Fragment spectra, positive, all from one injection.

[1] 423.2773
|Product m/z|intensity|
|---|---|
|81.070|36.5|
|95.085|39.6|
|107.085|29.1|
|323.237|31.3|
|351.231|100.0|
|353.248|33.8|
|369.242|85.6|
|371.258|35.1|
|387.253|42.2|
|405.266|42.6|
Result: Neutral losses: H2O to 405.266. Low-mass fragments fit 107.085 C8H11+, 95.085 C7H11+, 81.070 C6H9+. It comes off at 3.5 min.

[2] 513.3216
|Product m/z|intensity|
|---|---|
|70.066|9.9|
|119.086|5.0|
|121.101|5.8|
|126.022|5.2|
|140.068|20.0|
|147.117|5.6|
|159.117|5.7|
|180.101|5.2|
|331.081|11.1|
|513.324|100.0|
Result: Low-mass fragments fit 159.117 C12H15+, 147.117 C11H15+, 119.086 C9H11+, 70.066 C4H8N+. It comes off at 3.5 min.

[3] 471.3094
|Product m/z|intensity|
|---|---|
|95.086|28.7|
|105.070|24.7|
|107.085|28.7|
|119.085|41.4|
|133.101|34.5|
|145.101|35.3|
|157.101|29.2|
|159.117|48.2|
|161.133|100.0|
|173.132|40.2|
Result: Ion C29H43O5+, likely [M+H]+ of C29H42O5; structure open. It comes off at 3.6 min.
Peak assignments: 95.086: C7H11+; 105.070: C8H9+; 107.085: C8H11+; 119.085: C9H11+; 133.101: C10H13+; 145.101: C11H13+; 157.101: C12H13+; 159.117: C12H15+; 161.133: C12H17+; 173.132: C13H17+

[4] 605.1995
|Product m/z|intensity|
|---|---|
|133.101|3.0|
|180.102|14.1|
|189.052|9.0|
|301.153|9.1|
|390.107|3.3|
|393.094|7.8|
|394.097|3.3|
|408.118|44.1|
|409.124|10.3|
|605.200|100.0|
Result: Ion C31H34NaO11+, likely [M+Na]+ of C31H34O11; structure open. A better scan would help confirm this. It comes off at 3.6 min.
Peak assignments: 133.101: C10H13+; 189.052: C9H10NaO3+; 393.094: C20H18NaO7+; 408.118: C21H21NaO7+•; 605.200: precursor

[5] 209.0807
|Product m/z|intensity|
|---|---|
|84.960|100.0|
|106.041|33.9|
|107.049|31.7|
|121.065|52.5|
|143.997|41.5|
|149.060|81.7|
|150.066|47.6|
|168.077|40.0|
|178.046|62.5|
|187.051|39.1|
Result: Ion formula C11H13O4+; adduct and structure open. Much of the strong signal is not assigned to this ion. It comes off at 3.7 min.

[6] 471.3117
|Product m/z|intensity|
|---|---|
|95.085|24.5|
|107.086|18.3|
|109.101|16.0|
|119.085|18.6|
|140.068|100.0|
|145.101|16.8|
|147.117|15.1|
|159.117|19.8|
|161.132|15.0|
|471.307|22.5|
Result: Low-mass fragments fit 161.132 C12H17+, 159.117 C12H15+, 147.117 C11H15+, 145.101 C11H13+, 119.085 C9H11+, 109.101 C8H13+, 107.086 C8H11+, 95.085 C7H11+. It comes off at 3.8 min.

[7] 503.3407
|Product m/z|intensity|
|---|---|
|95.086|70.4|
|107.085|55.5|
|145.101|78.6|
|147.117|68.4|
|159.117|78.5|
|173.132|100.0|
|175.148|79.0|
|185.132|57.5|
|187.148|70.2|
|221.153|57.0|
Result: Candidate ion formulas, none certain: C27H51O6S+ 0.11. Low-mass fragments fit 173.132 C13H17+, 159.117 C12H15+, 147.117 C11H15+, 145.101 C11H13+, 107.085 C8H11+, 95.086 C7H11+. It comes off at 3.9 min.

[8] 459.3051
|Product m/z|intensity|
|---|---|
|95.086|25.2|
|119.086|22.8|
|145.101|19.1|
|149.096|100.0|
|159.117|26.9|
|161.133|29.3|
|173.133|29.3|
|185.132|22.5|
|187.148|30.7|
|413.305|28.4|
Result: Candidate ion formulas, none certain: C23H43N2O7+ 0.45. Low-mass fragments fit 173.133 C13H17+, 161.133 C12H17+, 159.117 C12H15+, 149.096 C10H13O+, 145.101 C11H13+, 119.086 C9H11+, 95.086 C7H11+. It comes off at 4.0 min.

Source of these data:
Organism or sample type: Mus musculus
Mass spectrometer: Q Exactive
Preparation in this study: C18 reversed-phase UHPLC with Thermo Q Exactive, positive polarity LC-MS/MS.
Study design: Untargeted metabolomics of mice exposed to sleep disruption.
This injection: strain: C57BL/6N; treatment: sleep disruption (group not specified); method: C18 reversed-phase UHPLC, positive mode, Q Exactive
Data set: ONR MouseStudy
Keywords: Sleep disruption
Accession: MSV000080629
